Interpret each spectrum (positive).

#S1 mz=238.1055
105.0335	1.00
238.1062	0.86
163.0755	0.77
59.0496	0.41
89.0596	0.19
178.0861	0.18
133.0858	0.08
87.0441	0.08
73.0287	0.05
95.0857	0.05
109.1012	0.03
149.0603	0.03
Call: Likely formula C12H15NO4 ([M+H]+, ion C12H16NO4+). Observed at 107 s.

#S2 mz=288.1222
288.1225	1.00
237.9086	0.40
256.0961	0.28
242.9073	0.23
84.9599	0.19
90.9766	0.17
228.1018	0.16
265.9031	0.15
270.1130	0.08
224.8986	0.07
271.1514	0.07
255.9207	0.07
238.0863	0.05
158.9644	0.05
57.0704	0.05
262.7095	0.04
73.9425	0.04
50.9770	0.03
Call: Assigned ions: 270.1130 C16H16NO3+, 256.0961 C15H14NO3+, 228.1018 C14H14NO2+. Best ion formula, uncertain: C16H18NO4+. Observed at 103 s.

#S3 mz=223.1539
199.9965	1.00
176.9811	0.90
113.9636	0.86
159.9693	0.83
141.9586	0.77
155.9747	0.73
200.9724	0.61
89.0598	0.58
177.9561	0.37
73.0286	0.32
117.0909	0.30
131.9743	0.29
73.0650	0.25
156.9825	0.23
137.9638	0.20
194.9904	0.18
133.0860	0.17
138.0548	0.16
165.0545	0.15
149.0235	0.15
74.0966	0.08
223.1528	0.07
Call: Fragment formulas: 117.0909 C6H13O2+, 89.0598 C4H9O2+, 73.0286 C3H5O2+. Best ion formula, uncertain: C10H23O5+. Much of the strong signal is not assigned to this ion. Observed at 109 s.

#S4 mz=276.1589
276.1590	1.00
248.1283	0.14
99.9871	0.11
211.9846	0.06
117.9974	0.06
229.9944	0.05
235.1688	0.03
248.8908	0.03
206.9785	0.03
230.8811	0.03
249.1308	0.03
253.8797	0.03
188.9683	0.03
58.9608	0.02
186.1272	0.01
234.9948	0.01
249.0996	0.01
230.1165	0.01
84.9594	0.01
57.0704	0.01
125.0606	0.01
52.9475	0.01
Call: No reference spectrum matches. No confident formula. Precursor loses C2H4 to 248.1283. Low-mass fragments fit 57.0704 C4H9+. Observed at 104 s.

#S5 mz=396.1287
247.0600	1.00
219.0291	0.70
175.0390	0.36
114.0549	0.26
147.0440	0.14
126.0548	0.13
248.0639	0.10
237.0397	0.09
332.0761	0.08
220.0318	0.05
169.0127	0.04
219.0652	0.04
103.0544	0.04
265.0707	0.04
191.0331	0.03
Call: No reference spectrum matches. Tentative formulas, best first: C18H22NO9+ 0.85. Assuming C18H22NO9+: main product ions: 332.0761 C16H14NO7+, 247.0600 C13H11O5+, 237.0397 C11H9O6+, 219.0291 C11H7O5+, 175.0390 C10H7O3+, 147.0440 C9H7O2+. Observed at 109 s.

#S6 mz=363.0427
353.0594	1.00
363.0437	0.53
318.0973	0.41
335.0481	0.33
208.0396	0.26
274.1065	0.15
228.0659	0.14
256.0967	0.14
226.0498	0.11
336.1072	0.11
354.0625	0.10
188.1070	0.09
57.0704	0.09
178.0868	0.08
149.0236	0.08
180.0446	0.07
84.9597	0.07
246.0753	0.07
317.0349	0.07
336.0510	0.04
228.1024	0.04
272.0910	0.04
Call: Reads as metal adduct ion. Observed at 115 s.

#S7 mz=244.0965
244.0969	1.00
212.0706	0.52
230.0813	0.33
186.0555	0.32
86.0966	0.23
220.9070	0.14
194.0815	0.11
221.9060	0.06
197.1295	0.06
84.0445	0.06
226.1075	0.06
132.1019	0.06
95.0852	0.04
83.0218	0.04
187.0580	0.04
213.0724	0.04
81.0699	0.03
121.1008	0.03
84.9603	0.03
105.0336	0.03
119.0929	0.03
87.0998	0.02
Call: Assigned ions: 230.0813 C13H12NO3+, 212.0706 C13H10NO2+, 194.0815 C10H12NO3+, 186.0555 C11H8NO2+. Best ion formula, uncertain: C14H14NO3+. Observed at 111 s.
Ranked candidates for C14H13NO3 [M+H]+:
methyl 8-oxo-5,6,7,9-tetrahydrocarbazole-3-carboxylate, COC(=O)c1ccc2[nH]c3c(c2c1)CCCC3=O, p=0.13
methyl 3-(2-methyl-4-oxo-1H-quinolin-6-yl)prop-2-enoate, COC(=O)C=Cc1ccc2[nH]c(C)cc(=O)c2c1, p=0.05
other, p=0.82

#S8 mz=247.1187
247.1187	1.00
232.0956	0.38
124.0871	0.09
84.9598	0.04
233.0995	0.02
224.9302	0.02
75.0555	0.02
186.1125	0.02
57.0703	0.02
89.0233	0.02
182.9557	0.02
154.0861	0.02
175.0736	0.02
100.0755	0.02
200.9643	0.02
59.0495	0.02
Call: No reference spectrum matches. Tentative formulas, best first: C12H15N4O2+ 0.47. Low-mass fragments fit 89.0233 C3H5O3+, 75.0555 C2H7N2O+, 57.0703 C4H9+. Observed at 105 s.

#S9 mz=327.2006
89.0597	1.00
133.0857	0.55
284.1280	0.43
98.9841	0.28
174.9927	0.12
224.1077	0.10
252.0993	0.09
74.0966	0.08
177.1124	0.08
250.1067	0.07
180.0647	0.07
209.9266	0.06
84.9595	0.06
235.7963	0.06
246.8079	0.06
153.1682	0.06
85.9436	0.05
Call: Best structure, with high confidence: heptaethylene glycol, OCCOCCOCCOCCOCCOCCOCCO (C14H30O8, [M+H]+). Class: Organooxygen compounds. This scan alone may not settle the call. Observed at 106 s.
Ranked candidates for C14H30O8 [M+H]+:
heptaethylene glycol, OCCOCCOCCOCCOCCOCCOCCO, p=0.92
other, p=0.08

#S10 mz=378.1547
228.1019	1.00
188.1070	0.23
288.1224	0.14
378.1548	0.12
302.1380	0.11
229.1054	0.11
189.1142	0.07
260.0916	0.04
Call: Best ion formula, uncertain: C19H24NO7+. This ion alone may not settle the call. Observed at 101 s.

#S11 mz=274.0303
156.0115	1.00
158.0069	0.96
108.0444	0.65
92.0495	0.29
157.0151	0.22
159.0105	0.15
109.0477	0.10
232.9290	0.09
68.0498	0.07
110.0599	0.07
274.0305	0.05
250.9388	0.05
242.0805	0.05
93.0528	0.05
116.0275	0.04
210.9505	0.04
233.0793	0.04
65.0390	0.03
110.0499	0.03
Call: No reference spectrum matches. No confident formula. Low-mass fragments fit 92.0495 C6H6N+, 68.0498 C4H6N+. Observed at 119 s.

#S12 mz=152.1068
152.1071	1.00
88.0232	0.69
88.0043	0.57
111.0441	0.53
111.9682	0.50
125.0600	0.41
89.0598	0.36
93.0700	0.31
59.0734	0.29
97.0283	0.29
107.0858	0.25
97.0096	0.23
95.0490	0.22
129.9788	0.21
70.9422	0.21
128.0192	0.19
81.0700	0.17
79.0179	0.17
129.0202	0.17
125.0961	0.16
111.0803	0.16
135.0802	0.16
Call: Peaks explained: 125.0961 C8H13O+, 107.0858 C8H11+, 95.0490 C6H7O+, 93.0700 C7H9+, 81.0700 C6H9+, 79.0179 C5H3O+. Best ion formula, uncertain: C9H14NO+. Observed at 104 s.

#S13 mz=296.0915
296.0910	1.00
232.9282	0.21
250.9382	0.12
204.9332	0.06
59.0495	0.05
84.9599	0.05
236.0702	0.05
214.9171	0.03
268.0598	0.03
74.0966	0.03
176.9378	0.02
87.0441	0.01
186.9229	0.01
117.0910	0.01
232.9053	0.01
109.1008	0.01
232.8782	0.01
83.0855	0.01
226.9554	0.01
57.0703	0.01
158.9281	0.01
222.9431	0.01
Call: Reads as inorganic or metal-containing ion. Observed at 109 s.

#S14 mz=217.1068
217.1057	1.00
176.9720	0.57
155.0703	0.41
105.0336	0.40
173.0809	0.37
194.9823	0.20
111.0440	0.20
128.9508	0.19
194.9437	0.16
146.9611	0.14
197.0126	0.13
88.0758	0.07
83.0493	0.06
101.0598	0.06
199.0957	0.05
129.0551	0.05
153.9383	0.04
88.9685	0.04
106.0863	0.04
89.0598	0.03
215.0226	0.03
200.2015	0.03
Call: Best ion formula, uncertain: C10H17O5+. This spectrum alone may not be enough to confirm it. Observed at 129 s.

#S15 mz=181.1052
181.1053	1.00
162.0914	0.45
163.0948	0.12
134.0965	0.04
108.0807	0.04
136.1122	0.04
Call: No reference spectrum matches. No confident formula. Observed at 128 s.

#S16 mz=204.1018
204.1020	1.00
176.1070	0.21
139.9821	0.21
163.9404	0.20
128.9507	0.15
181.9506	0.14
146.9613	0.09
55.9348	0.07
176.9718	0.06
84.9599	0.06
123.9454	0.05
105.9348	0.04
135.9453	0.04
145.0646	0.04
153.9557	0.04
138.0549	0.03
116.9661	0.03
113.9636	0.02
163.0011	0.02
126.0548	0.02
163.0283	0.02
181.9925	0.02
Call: Reads as inorganic or metal-containing ion. Observed at 104 s.

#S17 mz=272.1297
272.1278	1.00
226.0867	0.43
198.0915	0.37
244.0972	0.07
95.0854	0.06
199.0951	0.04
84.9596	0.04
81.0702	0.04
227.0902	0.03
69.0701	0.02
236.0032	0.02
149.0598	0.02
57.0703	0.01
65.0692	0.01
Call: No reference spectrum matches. No confident formula. Low-mass fragments fit 95.0854 C7H11+, 81.0702 C6H9+, 69.0701 C5H9+. Observed at 114 s.

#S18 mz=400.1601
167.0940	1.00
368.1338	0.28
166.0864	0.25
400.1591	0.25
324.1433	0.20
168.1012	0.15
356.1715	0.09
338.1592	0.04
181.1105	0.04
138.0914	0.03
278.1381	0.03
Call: Peaks explained: 368.1338 C17H22NO8+, 324.1433 C16H22NO6+, 166.0864 C9H12NO2+. Best ion formula, uncertain: C18H26NO9+. Observed at 109 s.

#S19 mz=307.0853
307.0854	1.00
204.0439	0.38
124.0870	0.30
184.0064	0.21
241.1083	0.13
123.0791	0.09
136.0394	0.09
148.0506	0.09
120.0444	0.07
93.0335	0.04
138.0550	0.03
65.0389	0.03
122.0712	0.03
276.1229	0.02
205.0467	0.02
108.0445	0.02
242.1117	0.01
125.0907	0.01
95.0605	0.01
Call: Peaks explained: 204.0439 C6H10N3O3S+, 124.0870 C6H10N3+. [M+H]+ of C13H14N4O3S, probably Cc1cc(C)nc(NS(=O)(=O)c2ccc(NC=O)cc2)n1. Class: Benzene and substituted derivatives. Observed at 113 s.
Ranked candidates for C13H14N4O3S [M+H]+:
Cc1cc(C)nc(NS(=O)(=O)c2ccc(NC=O)cc2)n1, p=0.73
other, p=0.27

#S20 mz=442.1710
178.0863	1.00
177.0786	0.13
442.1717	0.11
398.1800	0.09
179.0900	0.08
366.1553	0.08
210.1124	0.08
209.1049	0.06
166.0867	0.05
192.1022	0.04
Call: Fragments: 398.1800 C19H28NO8+, 366.1553 C18H24NO7+, 210.1124 C11H16NO3+, 192.1022 C11H14NO2+, 178.0863 C10H12NO2+, 166.0867 C9H12NO2+. Best ion formula, uncertain: C20H28NO10+. Observed at 105 s.

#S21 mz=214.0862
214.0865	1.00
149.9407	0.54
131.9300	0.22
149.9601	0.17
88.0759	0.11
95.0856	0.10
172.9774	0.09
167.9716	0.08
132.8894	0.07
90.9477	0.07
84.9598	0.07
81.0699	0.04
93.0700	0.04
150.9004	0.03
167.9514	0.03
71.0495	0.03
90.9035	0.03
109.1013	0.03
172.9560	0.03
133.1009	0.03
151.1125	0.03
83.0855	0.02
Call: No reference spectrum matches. No confident formula. Low-mass fragments fit 93.0700 C7H9+, 88.0759 C4H10NO+, 81.0699 C6H9+, 71.0495 C4H7O+. Observed at 127 s.

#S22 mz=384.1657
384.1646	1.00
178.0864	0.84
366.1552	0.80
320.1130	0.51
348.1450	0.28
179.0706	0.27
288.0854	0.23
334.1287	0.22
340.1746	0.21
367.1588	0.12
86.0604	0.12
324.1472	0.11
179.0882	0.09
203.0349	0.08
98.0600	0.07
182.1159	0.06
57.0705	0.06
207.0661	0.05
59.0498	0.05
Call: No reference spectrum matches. Tentative formulas, best first: C18H26NO8+ 0.66. Top candidate: [M+H]+ of C18H25NO8. Assuming C18H26NO8+: fragments: 366.1552 C18H24NO7+, 320.1130 C16H18NO6+, 178.0864 C10H12NO2+. Precursor loses H2O to 366.1552, 2 H2O to 348.1450. Observed at 112 s.

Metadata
Source: Leptospira
Instrument: Q Exactive
Preparation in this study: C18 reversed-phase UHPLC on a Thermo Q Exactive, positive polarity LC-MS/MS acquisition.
Study design: Leptospira was grown in two media (EMJH and a second medium, MM) and sampled after different cultivation times to determine how long cultivation is needed to detect enough molecules by mass spectrometry. Runs include a solvent blank, a standard mix and resuspension samples.
Method: C18 RP-UHPLC Q Exactive positive mode
Material: standard mix
Run type: standard
